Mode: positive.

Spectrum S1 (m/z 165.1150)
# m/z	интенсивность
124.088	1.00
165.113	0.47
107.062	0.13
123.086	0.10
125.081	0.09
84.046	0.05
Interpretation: Best ion formula, uncertain: C8H13N4+. This scan alone may not settle the call. Estimated probability 0.58. RT 510 s.

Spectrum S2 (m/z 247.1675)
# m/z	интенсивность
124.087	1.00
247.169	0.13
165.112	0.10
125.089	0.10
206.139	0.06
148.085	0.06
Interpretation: Best ion formula, uncertain: C12H19N6+. This scan alone may not settle the call. Estimated probability 0.85. RT 517 s.

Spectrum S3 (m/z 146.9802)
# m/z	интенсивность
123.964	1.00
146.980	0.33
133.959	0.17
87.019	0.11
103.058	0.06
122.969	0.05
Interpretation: Likely inorganic or metal-containing ion. Estimated probability 0.80. RT 522 s.

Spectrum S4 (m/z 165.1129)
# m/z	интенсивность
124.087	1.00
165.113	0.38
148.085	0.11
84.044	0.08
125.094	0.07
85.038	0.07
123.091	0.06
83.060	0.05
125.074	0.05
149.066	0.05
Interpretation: Best ion formula, uncertain: C8H13N4+. This scan alone may not settle the call. Estimated probability 0.61. RT 523 s.

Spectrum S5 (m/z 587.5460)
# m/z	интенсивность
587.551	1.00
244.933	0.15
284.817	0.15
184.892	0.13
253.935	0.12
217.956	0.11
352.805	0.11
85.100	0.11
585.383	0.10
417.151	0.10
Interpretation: Best ion formula, uncertain: C36H72N2NaO2+. This ion alone may not settle the call. RT 524 s.

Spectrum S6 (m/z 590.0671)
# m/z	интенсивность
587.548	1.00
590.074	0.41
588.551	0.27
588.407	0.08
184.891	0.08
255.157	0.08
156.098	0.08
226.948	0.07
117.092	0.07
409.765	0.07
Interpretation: Likely inorganic or metal-containing ion. This scan alone may not settle the call. Estimated probability 0.78. RT 525 s.

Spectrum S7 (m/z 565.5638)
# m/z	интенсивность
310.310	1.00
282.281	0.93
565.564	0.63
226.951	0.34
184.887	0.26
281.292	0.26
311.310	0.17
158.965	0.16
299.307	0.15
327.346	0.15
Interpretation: Best ion formula, uncertain: C36H73N2O2+. This scan alone may not settle the call. RT 525 s.

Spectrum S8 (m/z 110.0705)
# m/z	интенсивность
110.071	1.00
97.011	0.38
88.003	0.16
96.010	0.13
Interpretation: C5H8N3+; most likely C5H7N3 as [M+H]+. No structure assigned. RT 528 s.

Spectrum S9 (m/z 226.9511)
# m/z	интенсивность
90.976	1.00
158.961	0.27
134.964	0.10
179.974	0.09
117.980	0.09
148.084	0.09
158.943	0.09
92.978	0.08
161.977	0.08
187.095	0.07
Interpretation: Likely inorganic or metal-containing ion. Estimated probability 0.80. RT 530 s.

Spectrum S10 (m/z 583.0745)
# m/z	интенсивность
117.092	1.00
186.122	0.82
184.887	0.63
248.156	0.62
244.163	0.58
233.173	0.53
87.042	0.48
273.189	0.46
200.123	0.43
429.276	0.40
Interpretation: Likely inorganic or metal-containing ion. This scan alone may not settle the call. Estimated probability 0.72. RT 530 s.

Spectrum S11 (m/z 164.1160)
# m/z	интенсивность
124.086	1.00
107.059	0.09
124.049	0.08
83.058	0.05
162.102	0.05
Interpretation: C9H14N3+; most likely C9H13N3 as [M+H]+. No structure assigned. Estimated probability 0.83. RT 530 s.

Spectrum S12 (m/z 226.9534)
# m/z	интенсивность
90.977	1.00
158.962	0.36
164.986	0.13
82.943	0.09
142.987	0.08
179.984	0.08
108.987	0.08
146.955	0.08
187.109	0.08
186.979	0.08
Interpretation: Likely inorganic or metal-containing ion. Estimated probability 0.80. RT 532 s.

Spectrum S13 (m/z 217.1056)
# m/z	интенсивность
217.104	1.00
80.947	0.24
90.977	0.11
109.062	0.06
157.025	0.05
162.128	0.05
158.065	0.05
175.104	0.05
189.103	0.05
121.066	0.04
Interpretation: Likely inorganic or metal-containing ion. This scan alone may not settle the call. Estimated probability 0.69. RT 532 s.

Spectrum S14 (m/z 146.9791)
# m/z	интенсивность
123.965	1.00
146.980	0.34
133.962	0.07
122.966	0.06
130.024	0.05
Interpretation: Likely inorganic or metal-containing ion. Estimated probability 0.80. RT 542 s.

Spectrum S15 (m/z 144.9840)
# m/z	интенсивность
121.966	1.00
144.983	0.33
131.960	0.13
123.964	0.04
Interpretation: Best ion formula, uncertain: C5H2N2NaS+. This scan alone may not settle the call. Much of the strong signal is not assigned to this ion. RT 546 s.

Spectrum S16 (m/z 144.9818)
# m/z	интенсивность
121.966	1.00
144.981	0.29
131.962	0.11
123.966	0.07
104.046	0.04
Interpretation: Likely inorganic or metal-containing ion. Estimated probability 0.80. RT 548 s.

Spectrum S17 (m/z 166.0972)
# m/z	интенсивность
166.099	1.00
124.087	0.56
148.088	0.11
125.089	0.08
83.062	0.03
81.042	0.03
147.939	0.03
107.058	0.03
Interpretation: Precursor loses H2O to 148.088, C2H2O to 124.087. C8H12N3O+; most likely C8H11N3O as [M+H]+. No structure assigned. This scan alone may not settle the call. Estimated probability 0.78. RT 550 s.

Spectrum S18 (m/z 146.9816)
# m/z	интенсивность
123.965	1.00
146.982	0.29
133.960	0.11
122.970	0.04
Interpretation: Likely inorganic or metal-containing ion. Estimated probability 0.80. RT 554 s.

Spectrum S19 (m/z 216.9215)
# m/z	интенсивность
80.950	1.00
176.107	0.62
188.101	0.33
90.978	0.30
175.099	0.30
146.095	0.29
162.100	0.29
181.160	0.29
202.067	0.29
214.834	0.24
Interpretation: Probably not a sample metabolite as such: salt cluster ion, C2O2ClF3Na3+. This scan alone may not settle the call. Estimated probability 0.95. RT 557 s.

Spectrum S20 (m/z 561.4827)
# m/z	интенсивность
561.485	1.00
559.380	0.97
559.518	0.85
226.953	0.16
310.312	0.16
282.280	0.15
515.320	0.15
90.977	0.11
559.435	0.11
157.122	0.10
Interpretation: Best ion formula, uncertain: C34H66NaO4+. This ion alone may not settle the call. RT 558 s.

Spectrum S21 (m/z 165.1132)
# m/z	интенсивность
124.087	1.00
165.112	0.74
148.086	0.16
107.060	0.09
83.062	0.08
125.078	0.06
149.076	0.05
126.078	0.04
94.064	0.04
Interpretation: Precursor loses NH3 to 148.086. Formula candidates: C8H13N4+ (score 0.95, explains 57%). Assuming C8H13N4+: main product ions: 148.086 C8H10N3+, 124.087 C6H10N3+. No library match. RT 558 s.

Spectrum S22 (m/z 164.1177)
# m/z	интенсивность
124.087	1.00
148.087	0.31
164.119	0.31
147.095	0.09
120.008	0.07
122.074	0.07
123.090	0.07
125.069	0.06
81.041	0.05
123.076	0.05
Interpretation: C9H14N3+; most likely C9H13N3 as [M+H]+. No structure assigned. This scan alone may not settle the call. Estimated probability 0.80. RT 562 s.

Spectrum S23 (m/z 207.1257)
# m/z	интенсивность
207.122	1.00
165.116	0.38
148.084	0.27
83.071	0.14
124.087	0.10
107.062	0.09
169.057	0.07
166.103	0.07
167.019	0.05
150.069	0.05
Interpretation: Precursor loses C2H2O to 165.116. Best ion formula, uncertain: C10H15N4O+. This scan alone may not settle the call. RT 565 s.

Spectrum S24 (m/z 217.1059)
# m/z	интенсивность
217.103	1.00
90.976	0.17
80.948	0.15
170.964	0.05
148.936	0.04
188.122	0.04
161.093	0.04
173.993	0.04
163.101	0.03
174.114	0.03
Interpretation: Likely inorganic or metal-containing ion. This scan alone may not settle the call. Estimated probability 0.67. RT 566 s.

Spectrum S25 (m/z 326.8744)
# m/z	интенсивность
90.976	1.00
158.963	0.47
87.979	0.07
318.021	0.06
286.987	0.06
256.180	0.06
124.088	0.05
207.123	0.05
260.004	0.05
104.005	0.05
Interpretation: Probably not a sample metabolite as such: salt cluster ion, C2H4O4Cl2F3Na3K+. This scan alone may not settle the call. Estimated probability 0.91. RT 567 s.

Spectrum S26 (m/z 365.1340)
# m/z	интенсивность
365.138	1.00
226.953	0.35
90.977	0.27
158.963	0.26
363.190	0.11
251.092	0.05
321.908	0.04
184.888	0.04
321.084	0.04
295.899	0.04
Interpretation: Best ion formula, uncertain: C20H22NaO5+. This scan alone may not settle the call. RT 567 s.

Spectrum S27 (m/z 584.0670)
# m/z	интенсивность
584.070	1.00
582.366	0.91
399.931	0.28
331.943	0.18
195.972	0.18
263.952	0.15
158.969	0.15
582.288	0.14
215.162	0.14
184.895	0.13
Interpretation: No formula scored well. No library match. RT 569 s.

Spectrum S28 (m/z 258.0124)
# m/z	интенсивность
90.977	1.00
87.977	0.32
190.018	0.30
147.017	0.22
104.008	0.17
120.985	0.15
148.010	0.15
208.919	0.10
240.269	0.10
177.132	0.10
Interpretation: Likely inorganic or metal-containing ion. This scan alone may not settle the call. Estimated probability 0.68. RT 572 s.

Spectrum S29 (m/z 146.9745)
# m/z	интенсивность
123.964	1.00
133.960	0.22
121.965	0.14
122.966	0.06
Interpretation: Likely inorganic or metal-containing ion. Estimated probability 0.80. RT 575 s.

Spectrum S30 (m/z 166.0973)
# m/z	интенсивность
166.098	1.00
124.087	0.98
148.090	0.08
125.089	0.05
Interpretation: Precursor loses C2H2O to 124.087. Best ion formula, uncertain: C8H12N3O+. This scan alone may not settle the call. Estimated probability 0.79. RT 577 s.

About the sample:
MS platform: impact
Study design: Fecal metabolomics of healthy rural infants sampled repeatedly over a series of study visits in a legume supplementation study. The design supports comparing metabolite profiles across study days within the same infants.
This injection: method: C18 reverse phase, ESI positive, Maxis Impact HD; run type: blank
Dataset: Malawi Legume Study
